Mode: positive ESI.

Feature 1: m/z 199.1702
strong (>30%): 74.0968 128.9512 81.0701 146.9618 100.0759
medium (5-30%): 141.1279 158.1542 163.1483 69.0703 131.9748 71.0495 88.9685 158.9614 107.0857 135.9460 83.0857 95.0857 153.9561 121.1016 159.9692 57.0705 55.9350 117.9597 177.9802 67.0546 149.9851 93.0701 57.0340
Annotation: The ion is C12H23O2+. Much of the strong signal is not assigned to this ion. Eluted at 283 s.

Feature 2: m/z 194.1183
strong (>30%): 194.1183 [C11H16NO2+ (precursor)] 135.0445 [C8H7O2+ (C3H9N lost)]
medium (5-30%): 113.9640 58.0656 [C3H8N+ (C8H8O2 lost)] 131.9747
weak (<5%): 71.9522 111.9686 136.0479 172.9778 149.9616 72.9373 130.9893 125.9646 107.0493 [C7H7O+ (C4H9NO lost)] 107.0856 [C8H11+ (C3H5NO2 lost)] 83.9299 119.9512 129.9794 112.9670 118.9435 131.9513 123.1172 135.1173 95.0856 154.9904 111.0805 89.0599 149.0601
Annotation: [M]+ of C11H16NO2; best candidate, uncertain: (4-carboxyphenyl)methyl-trimethylazanium, C[N+](C)(C)Cc1ccc(C(=O)O)cc1. (p = 0.59). Eluted at 285 s.
Structure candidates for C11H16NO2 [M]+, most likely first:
(4-carboxyphenyl)methyl-trimethylazanium, C[N+](C)(C)Cc1ccc(C(=O)O)cc1 59%
not listed 41%

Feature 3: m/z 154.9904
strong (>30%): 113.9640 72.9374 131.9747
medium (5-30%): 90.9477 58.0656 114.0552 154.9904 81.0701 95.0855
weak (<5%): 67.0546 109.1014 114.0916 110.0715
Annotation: Reads as inorganic or metal-containing ion. (p = 0.80). Eluted at 285 s.

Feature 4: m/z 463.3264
strong (>30%): 129.0550 [C6H9O3+] 69.0338 [C4H5O+] 119.0857 [C9H11+] 81.0701 [C6H9+] 111.0442 [C6H7O2+] 95.0856 [C7H11+] 69.0702 [C5H9+] 245.2270 [C18H29+] 97.1013 [C7H13+] 81.0337 [C5H5O+] 83.0857 [C6H11+] 83.0493 [C5H7O+] 109.1015 [C8H13+]
medium (5-30%): 71.0858 [C5H11+] 57.0704 [C4H9+] 67.0546 [C5H7+] 135.0809 [C9H11O+] 299.2586 [C18H35O3+ (C6H12O5 lost)] 123.1171 [C9H15+] 93.0700 [C7H9+] 107.0858 [C8H11+] 147.1171 [C11H15+] 111.1172 [C8H15+] 120.0892 281.2477 [C18H33O2+ (C6H14O6 lost)] 55.0547 [C4H7+] 263.2365 121.1015 [C9H13+]
Annotation: C24H47O8+; most likely C24H46O8 as [M+H]+. No structure assigned. Class: Fatty Acyls. (p = 0.77). Eluted at 287 s.
Structure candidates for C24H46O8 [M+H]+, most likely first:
CCCCCCCCC1OC1CCCCCCCC(=O)OCC(O)C(O)C(O)C(O)CO 9%
CCCCCCCCC(O)C(O)CCCCCCCC(=O)OCC(O)C1OCC(O)C1O (in silico) 7%
not listed 84%

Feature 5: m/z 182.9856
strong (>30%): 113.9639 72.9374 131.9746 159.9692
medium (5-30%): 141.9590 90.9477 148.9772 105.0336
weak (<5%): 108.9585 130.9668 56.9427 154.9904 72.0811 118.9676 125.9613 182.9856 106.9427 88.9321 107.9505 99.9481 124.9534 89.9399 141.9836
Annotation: Reads as inorganic or metal-containing ion. (p = 0.80). Eluted at 288 s.

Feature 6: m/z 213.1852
strong (>30%): 149.9406 95.0856 [C7H11+ (C6H14O2 lost)] 213.1853 [C13H25O2+ (precursor)] 93.0368 81.0701 [C6H9+ (C7H16O2 lost)] 131.9302 71.0858 [C5H11+ (C8H14O2 lost)]
medium (5-30%): 99.0806 [C6H11O+ (C7H14O lost)] 121.1016 135.1172 [C10H15+ (C3H10O2 lost)] 177.1643 [C13H21+ (2 H2O lost)] 69.0702 [C5H9+ (C8H16O2 lost)] 85.0649 [C5H9O+ (C8H16O lost)] 67.0546 [C5H7+ (C8H18O2 lost)] 107.0858 [C8H11+ (C5H14O2 lost)] 83.0857 [C6H11+ (C7H14O2 lost)] 57.0704 [C4H9+ (C9H16O2 lost)] 93.0700 [C7H9+ (C6H16O2 lost)] 71.0494 [C4H7O+ (C9H18O lost)] 109.1015 [C8H13+ (C5H12O2 lost)] 88.0758 172.9568 97.1012 [C7H13+ (C6H12O2 lost)] 137.1331 [C10H17+ (C3H8O2 lost)] 195.1749 [C13H23O+ (H2O lost)] 57.0340 [C3H5O+ (C10H20O lost)] 75.0263 127.1120 [C8H15O+ (C5H10O lost)]
Annotation: C13H25O2+; most likely C13H24O2 as [M+H]+. No structure assigned. (p = 0.84). Eluted at 290 s.

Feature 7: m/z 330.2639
strong (>30%): 295.2269 [C18H31O3+ (H2O + NH3 lost)] 277.2164 [C18H29O2+ (2 H2O + NH3 lost)] 81.0701 [C6H9+] 95.0856 [C7H11+] 189.1127 [C9H17O4+ (C9H19N lost)] 135.1172 [C10H15+ (C8H21NO4 lost)] 121.1015 [C9H13+] 109.1014 [C8H13+]
medium (5-30%): 97.1013 [C7H13+] 107.0857 [C8H11+] 85.0649 [C5H9O+] 231.2107 [C17H27+ (CH9NO4 lost)] 125.0964 [C8H13O+] 83.0856 [C6H11+] 93.0699 [C7H9+] 123.1171 [C9H15+] 67.0546 [C5H7+] 278.2198 149.1328 [C11H17+ (C7H19NO4 lost)] 57.0704 [C4H9+] 296.2301 249.2214 [C17H29O+ (CH7NO3 lost)] 147.1172 [C11H15+ (C7H21NO4 lost)] 133.1016 [C10H13+ (C8H23NO4 lost)] 193.1593 69.0702 [C5H9+] 97.0649 [C6H9O+] 175.1485 [C13H19+ (C5H17NO4 lost)]
Annotation: C18H36NO4+; most likely C18H32O4 as [M+NH4]+. No structure assigned. A better scan would help confirm this. (p = 0.92). Eluted at 291 s.

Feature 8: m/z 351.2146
strong (>30%): 351.2146 [C18H32NaO5+ (precursor)] 263.1621 [C14H24NaO3+ (C4H8O2 lost)]
medium (5-30%): 179.0342 333.2047 [C18H30NaO4+ (H2O lost)] 151.0391 [C8H7O3+] 193.0843 [C9H14NaO3+ (C9H18O2 lost)] 277.1777 [C15H26NaO3+ (C3H6O2 lost)] 265.1773 [C14H26NaO3+ (C4H6O2 lost)] 223.0942 [C10H16NaO4+ (C8H16O lost)] 101.0599 [C5H9O2+] 81.0701 [C6H9+] 196.0611
weak (<5%): 60.0448 179.0685 [C8H12NaO3+ (C10H20O2 lost)] 237.1101 [C11H18NaO4+ (C7H14O lost)] 207.1358 [C11H20NaO2+ (C7H12O3 lost)] 164.0810 93.0312 [C4H6NaO+] 95.0856 [C7H11+] 125.0212 [C4H6NaO3+] 151.0732 [C7H12NaO2+] 80.9481 57.0704 [C4H9+] 121.1015 [C9H13+] 264.1657 178.0498 109.0653 [C7H9O+] 223.1302 [C11H20NaO3+ (C7H12O2 lost)]
Annotation: Ion formula probably C18H32NaO5+. (p = 0.83). Eluted at 292 s.
Structure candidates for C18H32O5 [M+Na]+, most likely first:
CCC(=O)C1OC(C)(CC(CC)C(O)CC(=O)OC)CC1CC 8%
CCCCCC1CCCCCC(O)CC(O)C(O)C=CC(=O)O1 5%
CCCC(=O)OC(CCC1C(C)CC(O)CC1(C)C)C(=O)OC (in silico) 4%
not listed 83%

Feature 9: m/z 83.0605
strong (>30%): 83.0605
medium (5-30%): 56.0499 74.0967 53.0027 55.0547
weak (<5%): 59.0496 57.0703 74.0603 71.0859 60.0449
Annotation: C4H7N2+; most likely C4H6N2 as [M+H]+. No structure assigned. Eluted at 293 s.

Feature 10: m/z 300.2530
strong (>30%): 265.2163 [C17H29O2+ (H2O + NH3 lost)] 95.0856 [C7H11+] 81.0700 [C6H9+] 109.1013 [C8H13+ (C9H21NO3 lost)] 83.0856 [C6H11+] 69.0702 [C5H9+] 67.0545 [C5H7+] 135.1173 [C10H15+ (C7H19NO3 lost)]
medium (5-30%): 57.0704 [C4H9+] 107.0855 [C8H11+ (C9H23NO3 lost)] 123.1171 [C9H15+ (C8H19NO3 lost)] 121.1015 [C9H13+ (C8H21NO3 lost)] 93.0367 147.1171 [C11H15+ (C6H19NO3 lost)] 85.0648 [C5H9O+] 93.0699 [C7H9+] 97.1013 [C7H13+] 133.1016 [C10H13+ (C7H21NO3 lost)] 71.0494 [C4H7O+] 71.0858 [C5H11+] 149.1328 [C11H17+ (C6H17NO3 lost)] 242.1752 [C13H24NO3+ (C4H10 lost)] 55.0547 [C4H7+] 137.1329 [C10H17+ (C7H17NO3 lost)] 266.2198 283.2090 130.0504 111.1170 [C8H15+ (C9H19NO3 lost)]
Annotation: C17H34NO3+; most likely C17H30O3 as [M+NH4]+. No structure assigned. (p = 0.77). Eluted at 294 s.

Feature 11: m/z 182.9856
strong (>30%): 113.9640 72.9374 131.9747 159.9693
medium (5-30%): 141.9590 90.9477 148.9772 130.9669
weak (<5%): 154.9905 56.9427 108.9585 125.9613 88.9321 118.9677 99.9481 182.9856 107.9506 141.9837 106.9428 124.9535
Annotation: Reads as inorganic or metal-containing ion. (p = 0.80). Eluted at 299 s.

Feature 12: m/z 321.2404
strong (>30%): 321.2402 [C18H34NaO3+ (precursor)]
medium (5-30%): 89.0598
weak (<5%): 95.0856 [C7H11+] 71.0858 [C5H11+] 81.0701 [C6H9+] 109.1013 [C8H13+] 67.0546 [C5H7+] 57.0704 [C4H9+] 133.0863 123.1172 [C9H15+ (C9H19NaO3 lost)] 69.0704 [C5H9+] 133.1015 [C10H13+ (C8H21NaO3 lost)] 93.0701 [C7H9+] 303.2307 [C18H32NaO2+ (H2O lost)] 85.1012 [C6H13+] 111.1171 [C8H15+] 121.1013 [C9H13+] 91.0542 [C7H7+] 147.1173 [C11H15+ (C7H19NaO3 lost)] 97.1012 [C7H13+] 131.0860 [C10H11+ (C8H23NaO3 lost)] 109.0651 [C7H9O+] 151.1119 [C10H15O+ (C8H19NaO2 lost)] 195.1232 305.2473 83.0858 [C6H11+] 289.1802 119.0855 [C9H11+]
Annotation: Ion formula probably C18H34NaO3+. (p = 0.68). Eluted at 300 s.
Structure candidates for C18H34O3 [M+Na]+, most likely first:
methyl 2-tetradecyloxirane-2-carboxylate, CCCCCCCCCCCCCCC1(C(=O)OC)CO1 30%
not listed 70%

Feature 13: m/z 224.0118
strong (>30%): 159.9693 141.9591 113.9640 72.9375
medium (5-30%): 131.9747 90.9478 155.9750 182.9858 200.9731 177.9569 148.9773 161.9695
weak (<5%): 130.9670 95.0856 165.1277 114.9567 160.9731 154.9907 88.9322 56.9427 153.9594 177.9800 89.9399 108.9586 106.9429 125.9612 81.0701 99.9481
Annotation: Reads as inorganic or metal-containing ion. (p = 0.80). Eluted at 303 s.

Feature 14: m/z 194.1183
strong (>30%): 194.1184 [C11H16NO2+ (precursor)] 135.0446 [C8H7O2+ (C3H9N lost)]
medium (5-30%): 113.9641 58.0657 [C3H8N+ (C8H8O2 lost)] 131.9747 139.1124 [C9H15O+ (C2HNO lost)] 98.9844 95.0492 [C6H7O+ (C5H9NO lost)]
weak (<5%): 167.0705 111.9686 72.9374 136.0478 69.0703 [C5H9+ (C6H7NO2 lost)] 149.9620 57.0704 [C4H9+ (C7H7NO2 lost)] 136.0875 83.0857 [C6H11+ (C5H5NO2 lost)] 121.1015 [C9H13+ (C2H3NO2 lost)] 129.9794 81.0701 [C6H9+ (C5H7NO2 lost)] 149.0599 [C9H9O2+ (C2H7N lost)] 154.9905 97.1013 [C7H13+ (C4H3NO2 lost)] 119.9513 107.0494 95.0856 93.0701 112.9669
Annotation: [M]+ of C11H16NO2; best candidate, uncertain: (4-carboxyphenyl)methyl-trimethylazanium, C[N+](C)(C)Cc1ccc(C(=O)O)cc1. (p = 0.56). Eluted at 307 s.
Structure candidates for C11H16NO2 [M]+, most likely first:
(4-carboxyphenyl)methyl-trimethylazanium, C[N+](C)(C)Cc1ccc(C(=O)O)cc1 56%
not listed 44%

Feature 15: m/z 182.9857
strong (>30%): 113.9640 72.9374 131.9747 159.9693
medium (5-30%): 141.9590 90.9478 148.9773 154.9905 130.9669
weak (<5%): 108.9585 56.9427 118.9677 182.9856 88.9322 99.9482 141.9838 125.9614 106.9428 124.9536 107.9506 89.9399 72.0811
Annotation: Reads as inorganic or metal-containing ion. (p = 0.80). Eluted at 310 s.

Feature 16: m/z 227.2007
strong (>30%): 163.9651 95.0856 [C7H11+ (C7H16O2 lost)] 116.9520 109.1015 [C8H13+ (C6H14O2 lost)] 90.9768 57.0704 [C4H9+ (C10H18O2 lost)] 117.9598 81.0701 [C6H9+ (C8H18O2 lost)] 69.0703 [C5H9+ (C9H18O2 lost)] 135.1172 134.9627
medium (5-30%): 83.0859 [C6H11+ (C8H16O2 lost)] 227.2009 [C14H27O2+ (precursor)] 121.1015 [C9H13+ (C5H14O2 lost)] 67.0546 [C5H7+ (C9H20O2 lost)] 163.9404 93.0700 [C7H9+ (C7H18O2 lost)] 71.0859 [C5H11+ (C9H16O2 lost)] 118.9678 141.9838 97.1013 [C7H13+ (C7H14O2 lost)] 127.1121 [C8H15O+ (C6H12O lost)] 55.0548 [C4H7+ (C10H20O2 lost)] 142.9916 191.1799 [C14H23+ (2 H2O lost)] 145.9550 181.9514 85.0650 [C5H9O+ (C9H18O lost)]
Annotation: C14H27O2+; most likely C14H26O2 as [M+H]+. No structure assigned. (p = 0.93). Eluted at 311 s.

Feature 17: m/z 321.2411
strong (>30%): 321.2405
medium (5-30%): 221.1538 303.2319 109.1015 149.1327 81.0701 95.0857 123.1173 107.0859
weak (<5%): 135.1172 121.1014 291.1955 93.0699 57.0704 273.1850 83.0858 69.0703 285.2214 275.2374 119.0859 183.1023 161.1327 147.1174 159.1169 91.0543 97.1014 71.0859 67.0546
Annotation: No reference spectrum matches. No confident formula. Mass differences fit H2O to 303.2319, 2 H2O to 285.2214. By mass alone: 161.1327 C12H17+, 159.1169 C12H15+, 149.1327 C11H17+, 147.1174 C11H15+, 135.1172 C10H15+, 123.1173 C9H15+, 121.1014 C9H13+, 119.0859 C9H11+, 109.1015 C8H13+, 107.0859 C8H11+, 97.1014 C7H13+, 95.0857 C7H11+, 93.0699 C7H9+, 91.0543 C7H7+, 83.0858 C6H11+, 81.0701 C6H9+, 71.0859 C5H11+, 69.0703 C5H9+, 67.0546 C5H7+, 57.0704 C4H9+. Eluted at 312 s.

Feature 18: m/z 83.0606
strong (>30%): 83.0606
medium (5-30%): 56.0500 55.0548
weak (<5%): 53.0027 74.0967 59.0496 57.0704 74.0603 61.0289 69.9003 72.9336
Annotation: The ion is C4H7N2+. May be an in-source fragment. Eluted at 314 s.

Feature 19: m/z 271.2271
strong (>30%): 255.2321 95.0857 [C7H11+ (C9H20O3 lost)] 81.0701 [C6H9+ (C10H22O3 lost)]
medium (5-30%): 109.1015 [C8H13+ (C8H18O3 lost)] 69.0702 [C5H9+] 67.0546 [C5H7+] 83.0857 [C6H11+ (C10H20O3 lost)] 123.1172 [C9H15+ (C7H16O3 lost)] 97.1014 [C7H13+ (C9H18O3 lost)] 57.0704 [C4H9+] 217.1953 [C16H25+ (3 H2O lost)] 137.1330 [C10H17+ (C6H14O3 lost)] 135.1174 [C10H15+ (C6H16O3 lost)] 235.2061 [C16H27O+ (2 H2O lost)] 55.0548 [C4H7+] 121.1015 [C9H13+ (C7H18O3 lost)] 71.0859 [C5H11+] 207.2116 [C15H27+ (CH2O2 + H2O lost)] 93.0700 [C7H9+ (C9H22O3 lost)] 149.1330 [C11H17+ (C5H14O3 lost)]
weak (<5%): 111.1170 [C8H15+ (C8H16O3 lost)] 107.0856 [C8H11+ (C8H20O3 lost)] 161.1329 119.0858 [C9H11+ (C7H20O3 lost)] 71.0495 151.1485 85.1014 147.1173
Annotation: C16H31O3+; most likely C16H30O3 as [M+H]+. No structure assigned. Class: Fatty Acyls. A better scan would help confirm this. (p = 0.90). Eluted at 320 s.

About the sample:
Organism: Mus musculus
Mass spectrometer: Q Exactive
Time: 10 weeks
Material: blood plasma
Title: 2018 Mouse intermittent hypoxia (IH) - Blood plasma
Keywords: intermittent hypoxia, Blood plasma
